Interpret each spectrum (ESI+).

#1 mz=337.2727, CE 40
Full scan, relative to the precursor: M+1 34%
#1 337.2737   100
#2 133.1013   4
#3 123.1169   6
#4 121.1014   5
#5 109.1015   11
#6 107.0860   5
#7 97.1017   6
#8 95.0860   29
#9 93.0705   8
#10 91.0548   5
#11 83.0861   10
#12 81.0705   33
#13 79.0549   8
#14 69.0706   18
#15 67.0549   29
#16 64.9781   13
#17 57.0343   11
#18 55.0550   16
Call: Likely the lipid MG 18:2 (C21H38O4, [M+H-H2O]+). Estimated probability 0.70. Retention 639 s.

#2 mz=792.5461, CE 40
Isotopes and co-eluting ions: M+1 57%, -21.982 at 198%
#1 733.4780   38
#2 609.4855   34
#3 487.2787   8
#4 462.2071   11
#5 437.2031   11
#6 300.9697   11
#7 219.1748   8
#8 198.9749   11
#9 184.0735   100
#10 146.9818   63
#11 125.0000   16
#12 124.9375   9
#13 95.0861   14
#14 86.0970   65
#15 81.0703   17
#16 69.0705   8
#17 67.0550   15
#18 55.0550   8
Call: Fragments with one fitting formula: 95.0861 C7H11+, 86.0970 C5H12N+, 81.0703 C6H9+, 67.0550 C5H7+, 55.0550 C4H7+. No formula scored well. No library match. Retention 639 s.

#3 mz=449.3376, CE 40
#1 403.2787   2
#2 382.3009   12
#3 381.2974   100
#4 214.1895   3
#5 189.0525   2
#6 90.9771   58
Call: Tentative composition C29H46NaO2+. Another ion of the same compound would help confirm this. Much of the strong signal is not assigned to this ion. The spectrum may be mixed. Retention 638 s.

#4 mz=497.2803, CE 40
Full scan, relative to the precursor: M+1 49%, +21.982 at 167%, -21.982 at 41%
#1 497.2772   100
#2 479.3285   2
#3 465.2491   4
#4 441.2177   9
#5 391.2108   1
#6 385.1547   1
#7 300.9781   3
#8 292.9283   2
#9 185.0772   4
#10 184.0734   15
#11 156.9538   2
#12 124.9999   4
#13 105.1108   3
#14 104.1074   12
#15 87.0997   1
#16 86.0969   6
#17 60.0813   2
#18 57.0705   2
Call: Precursor loses C4H8 to 441.2177. Fragments with one fitting formula: 104.1074 C5H14NO+, 86.0969 C5H12N+, 60.0813 C3H10N+, 57.0705 C4H9+. No formula scored well. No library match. Retention 640 s.

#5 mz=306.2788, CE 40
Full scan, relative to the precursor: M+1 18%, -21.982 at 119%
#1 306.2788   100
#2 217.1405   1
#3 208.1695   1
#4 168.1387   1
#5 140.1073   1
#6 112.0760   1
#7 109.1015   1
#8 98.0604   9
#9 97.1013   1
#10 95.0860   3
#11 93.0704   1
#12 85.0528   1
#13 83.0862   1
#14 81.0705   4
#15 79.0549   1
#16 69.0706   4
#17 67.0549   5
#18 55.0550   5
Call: Ion C20H36NO+, likely [M+H]+ of C20H35NO; structure open. Estimated probability 0.73. Retention 640 s.
Structure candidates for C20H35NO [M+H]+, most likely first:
- 2-[(8Z,11Z)-heptadeca-8,11-dienyl]-4,5-dihydro-1,3-oxazole, CCCCCC=CCC=CCCCCCCCC1=NCCO1, p=0.30
- none of these, p=0.70

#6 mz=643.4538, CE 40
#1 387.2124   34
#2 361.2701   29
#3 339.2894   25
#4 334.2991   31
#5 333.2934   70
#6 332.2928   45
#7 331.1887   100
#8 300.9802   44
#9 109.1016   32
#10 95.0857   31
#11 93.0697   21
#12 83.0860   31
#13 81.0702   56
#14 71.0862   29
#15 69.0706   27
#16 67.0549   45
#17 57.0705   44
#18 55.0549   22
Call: Tentative composition C37H64NaO7+. Another ion of the same compound would help confirm this. Estimated probability 0.53. The spectrum may be mixed. Retention 640 s.

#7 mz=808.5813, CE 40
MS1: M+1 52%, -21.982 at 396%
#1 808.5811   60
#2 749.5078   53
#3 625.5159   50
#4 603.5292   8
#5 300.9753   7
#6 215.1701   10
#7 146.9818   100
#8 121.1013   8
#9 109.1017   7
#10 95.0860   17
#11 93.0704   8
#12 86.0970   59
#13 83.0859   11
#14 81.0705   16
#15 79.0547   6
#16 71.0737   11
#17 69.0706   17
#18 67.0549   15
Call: Precursor loses C3H9N to 749.5078. Tentative composition C44H84NNaO8P+. Class: Glycerophospholipids. Estimated probability 0.77. Retention 639 s.

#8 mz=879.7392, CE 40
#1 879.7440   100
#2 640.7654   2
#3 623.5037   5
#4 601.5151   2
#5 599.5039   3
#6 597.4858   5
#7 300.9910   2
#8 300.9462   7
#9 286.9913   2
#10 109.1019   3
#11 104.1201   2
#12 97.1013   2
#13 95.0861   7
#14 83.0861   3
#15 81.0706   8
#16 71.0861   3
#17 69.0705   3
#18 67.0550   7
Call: Ion C55H100NaO6+, likely [M+Na]+ of C55H100O6; structure open. Class: Glycerolipids. A better scan would help confirm this. Estimated probability 0.86. Retention 639 s.

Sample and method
Source: Triticum aestivum
MS platform: Thermo Q Exactive HF-X Orbitrap
Extract: 80% methanol
Strain: Zhengmai 7698
Method: positive polarity, C18
Material: grain
This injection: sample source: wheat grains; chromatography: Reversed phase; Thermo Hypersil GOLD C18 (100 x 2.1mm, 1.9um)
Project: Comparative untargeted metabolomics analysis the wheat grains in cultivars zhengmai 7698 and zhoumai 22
